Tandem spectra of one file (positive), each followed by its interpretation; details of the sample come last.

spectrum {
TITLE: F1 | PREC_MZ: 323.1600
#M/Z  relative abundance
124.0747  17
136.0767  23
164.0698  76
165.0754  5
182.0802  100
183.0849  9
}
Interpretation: Tentative composition C16H23N2O5+. Eluted at 3.0 min.
Peak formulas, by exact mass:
  182.0802 C9H12NO3+
  164.0698 C9H10NO2+
  124.0747 C7H10NO+

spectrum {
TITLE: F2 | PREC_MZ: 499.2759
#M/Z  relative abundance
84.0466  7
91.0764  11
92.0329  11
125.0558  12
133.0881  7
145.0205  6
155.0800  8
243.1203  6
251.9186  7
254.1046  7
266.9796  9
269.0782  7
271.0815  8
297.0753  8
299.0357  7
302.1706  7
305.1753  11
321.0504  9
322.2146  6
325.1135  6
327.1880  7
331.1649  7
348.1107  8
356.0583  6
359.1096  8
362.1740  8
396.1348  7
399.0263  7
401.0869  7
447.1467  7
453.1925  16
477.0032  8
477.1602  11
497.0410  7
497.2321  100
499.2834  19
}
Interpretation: Tentative composition C22H43O12+. A better scan would help confirm this. Much of the strong signal is not assigned to this ion. Eluted at 2.8 min.

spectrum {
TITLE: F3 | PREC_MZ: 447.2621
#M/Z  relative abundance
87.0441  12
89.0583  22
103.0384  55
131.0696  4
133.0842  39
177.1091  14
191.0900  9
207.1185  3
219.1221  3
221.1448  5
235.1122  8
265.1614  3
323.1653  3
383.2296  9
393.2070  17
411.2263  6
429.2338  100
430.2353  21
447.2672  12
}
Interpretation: Low-mass fragments fit 103.0384 C4H7O3+, 87.0441 C4H7O2+. No confident formula. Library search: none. Eluted at 2.8 min.

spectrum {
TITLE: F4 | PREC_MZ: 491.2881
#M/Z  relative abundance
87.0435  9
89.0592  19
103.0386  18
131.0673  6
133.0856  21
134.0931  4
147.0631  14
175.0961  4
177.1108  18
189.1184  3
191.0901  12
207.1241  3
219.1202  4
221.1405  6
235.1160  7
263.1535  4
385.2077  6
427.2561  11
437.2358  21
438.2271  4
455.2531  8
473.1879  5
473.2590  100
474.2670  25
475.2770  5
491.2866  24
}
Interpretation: Low-mass fragments fit 103.0386 C4H7O3+, 89.0592 C4H9O2+, 87.0435 C4H7O2+. No confident formula. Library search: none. Eluted at 2.9 min.

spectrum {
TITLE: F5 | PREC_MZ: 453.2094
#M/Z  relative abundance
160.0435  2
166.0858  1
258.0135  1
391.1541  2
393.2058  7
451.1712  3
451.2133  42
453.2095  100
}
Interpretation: Tentative composition C24H31F2O6+. Eluted at 2.8 min.

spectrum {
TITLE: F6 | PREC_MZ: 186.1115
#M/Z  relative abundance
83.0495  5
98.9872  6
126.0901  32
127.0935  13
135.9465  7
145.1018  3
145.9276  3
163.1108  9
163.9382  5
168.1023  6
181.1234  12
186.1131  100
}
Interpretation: Tentative composition C9H16NO3+. Eluted at 2.9 min.

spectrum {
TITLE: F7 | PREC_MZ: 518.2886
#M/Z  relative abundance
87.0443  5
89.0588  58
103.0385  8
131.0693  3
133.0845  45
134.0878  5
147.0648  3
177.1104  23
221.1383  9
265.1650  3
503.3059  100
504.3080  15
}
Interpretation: Low-mass fragments fit 103.0385 C4H7O3+, 89.0588 C4H9O2+. No confident formula. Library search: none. Eluted at 3.0 min.

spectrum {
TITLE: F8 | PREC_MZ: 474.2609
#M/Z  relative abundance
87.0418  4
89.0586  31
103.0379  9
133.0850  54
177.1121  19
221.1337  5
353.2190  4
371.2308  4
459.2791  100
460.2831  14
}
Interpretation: Low-mass fragments fit 103.0379 C4H7O3+, 89.0586 C4H9O2+. No confident formula. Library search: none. Eluted at 2.9 min.

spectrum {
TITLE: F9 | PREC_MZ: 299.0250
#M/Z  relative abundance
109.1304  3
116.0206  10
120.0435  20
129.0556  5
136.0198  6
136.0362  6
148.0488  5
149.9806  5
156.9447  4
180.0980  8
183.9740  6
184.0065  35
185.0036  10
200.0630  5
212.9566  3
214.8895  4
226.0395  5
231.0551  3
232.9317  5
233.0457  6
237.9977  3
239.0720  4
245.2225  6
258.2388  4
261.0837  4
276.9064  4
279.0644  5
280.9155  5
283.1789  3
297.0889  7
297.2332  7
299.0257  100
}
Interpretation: Tentative composition C10H11N4O3S2+. A better scan would help confirm this. Eluted at 2.9 min.

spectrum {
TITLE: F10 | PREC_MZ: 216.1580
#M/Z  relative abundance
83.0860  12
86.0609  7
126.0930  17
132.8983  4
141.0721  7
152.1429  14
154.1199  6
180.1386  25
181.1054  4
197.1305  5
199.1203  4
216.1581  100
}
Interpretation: Tentative composition C11H22NO3+. A better scan would help confirm this. Eluted at 2.9 min.
Peak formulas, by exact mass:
  216.1581 C11H22NO3+ precursor
  180.1386 C11H18NO+ loss of 2 H2O
  152.1429 C10H18N+ loss of CH2O2 + H2O
  86.0609 C4H8NO+
  83.0860 C6H11+

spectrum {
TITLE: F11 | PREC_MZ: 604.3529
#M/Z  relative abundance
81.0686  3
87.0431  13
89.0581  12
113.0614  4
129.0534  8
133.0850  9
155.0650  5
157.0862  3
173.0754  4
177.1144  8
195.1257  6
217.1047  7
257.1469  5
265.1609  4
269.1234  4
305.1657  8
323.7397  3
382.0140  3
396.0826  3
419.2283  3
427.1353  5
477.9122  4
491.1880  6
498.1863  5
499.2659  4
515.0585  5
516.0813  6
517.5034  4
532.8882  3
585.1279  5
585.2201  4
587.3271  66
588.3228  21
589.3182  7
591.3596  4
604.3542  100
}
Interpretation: Ion formula C26H54NO14+; adduct and structure open. A better scan would help confirm this. Eluted at 3.0 min.
Peak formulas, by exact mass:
  604.3542 C26H54NO14+ precursor
  588.3228 C25H50NO14+ loss of CH4
  587.3271 C26H51O14+ loss of NH3
  269.1234 C10H21O8+
  157.0862 C8H13O3+
  133.0850 C6H13O3+
  129.0534 C6H9O3+
  87.0431 C4H7O2+

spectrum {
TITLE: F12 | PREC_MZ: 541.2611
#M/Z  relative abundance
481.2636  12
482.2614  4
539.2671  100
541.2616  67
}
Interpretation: Tentative composition C22H46KO12+. A better scan would help confirm this. Eluted at 3.0 min.

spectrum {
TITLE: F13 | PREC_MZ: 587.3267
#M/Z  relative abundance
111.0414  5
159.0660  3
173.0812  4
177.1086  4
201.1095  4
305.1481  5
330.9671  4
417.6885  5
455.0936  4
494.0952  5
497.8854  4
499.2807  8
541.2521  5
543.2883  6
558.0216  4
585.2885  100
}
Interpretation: Tentative composition C26H51O14+. A better scan would help confirm this. Much of the strong signal is not assigned to this ion. Eluted at 3.0 min.

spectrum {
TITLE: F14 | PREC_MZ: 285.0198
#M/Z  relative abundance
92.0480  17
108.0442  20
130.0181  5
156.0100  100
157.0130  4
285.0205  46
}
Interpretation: [M+H]+ of C10H9ClN4O2S, probably Sulfachloropyridazine, Nc1ccc(S(=O)(=O)Nc2ccc(Cl)nn2)cc1. Class: Benzene and substituted derivatives. Eluted at 3.0 min.
Ranked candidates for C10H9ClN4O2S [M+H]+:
  Sulfachloropyridazine, Nc1ccc(S(=O)(=O)Nc2ccc(Cl)nn2)cc1, p=90%
  Sulfaclozine, Nc1ccc(S(=O)(=O)Nc2cncc(Cl)n2)cc1, p=4%
  not listed, p=6%
Peak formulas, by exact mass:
  285.0205 C10H10ClN4O2S+ precursor
  108.0442 C6H6NO+

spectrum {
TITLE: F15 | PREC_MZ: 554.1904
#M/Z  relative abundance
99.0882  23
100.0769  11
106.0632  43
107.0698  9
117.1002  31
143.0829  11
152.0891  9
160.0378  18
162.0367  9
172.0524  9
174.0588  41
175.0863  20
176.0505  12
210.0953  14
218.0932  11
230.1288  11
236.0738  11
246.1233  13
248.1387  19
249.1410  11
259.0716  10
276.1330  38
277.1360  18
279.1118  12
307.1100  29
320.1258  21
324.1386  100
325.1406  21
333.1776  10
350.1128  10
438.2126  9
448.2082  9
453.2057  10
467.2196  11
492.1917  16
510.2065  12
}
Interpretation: Ion C23H32N5O9S+, likely [M+H]+ of C23H31N5O9S; structure open. Eluted at 2.8 min.
Ranked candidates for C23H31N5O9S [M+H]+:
  CCN(CCNC(=O)NC(C(=O)NC(C(=O)O)C1NC(C(=O)O)C(C)(C)S1)c1ccccc1)C(=O)C(=O)O, p=28%
  not listed, p=72%
Peak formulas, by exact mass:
  492.1917 C22H30N5O6S+ loss of CH2O3
  448.2082 C22H30N3O7+
  350.1128 C11H20N5O6S+
  307.1100 C15H19N2O3S+
  276.1330 C14H18N3O3+
  249.1410 C14H21N2S+
  248.1387 C13H18N3O2+
  246.1233 C13H16N3O2+
  236.0738 C12H14NO2S+
  230.1288 C13H16N3O+
  175.0863 C10H11N2O+
  174.0588 C7H12NO2S+
  172.0524 C6H10N3OS+
  162.0367 C9H8NS+
  160.0378 C7H4N4O+•
  107.0698 C4H11O3+

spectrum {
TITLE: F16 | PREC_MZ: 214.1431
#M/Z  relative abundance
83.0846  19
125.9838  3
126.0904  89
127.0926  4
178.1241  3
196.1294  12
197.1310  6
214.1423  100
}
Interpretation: Ion C11H20NO3+, likely [M+H]+ of C11H19NO3; structure open. A better scan would help confirm this. Eluted at 2.9 min.
Peak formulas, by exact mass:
  214.1423 C11H20NO3+ precursor
  126.0904 C7H12NO+ loss of C4H8O2
  83.0846 C6H11+

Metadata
Source: Homo sapiens
Mass spectrometer: maXis
Study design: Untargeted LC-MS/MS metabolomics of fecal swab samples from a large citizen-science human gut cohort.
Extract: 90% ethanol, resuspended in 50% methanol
Material: feces
Clinical group: unhealthy (not otherwise specified)
Data set: AmericanGut3K dataset
Tags: Fecal
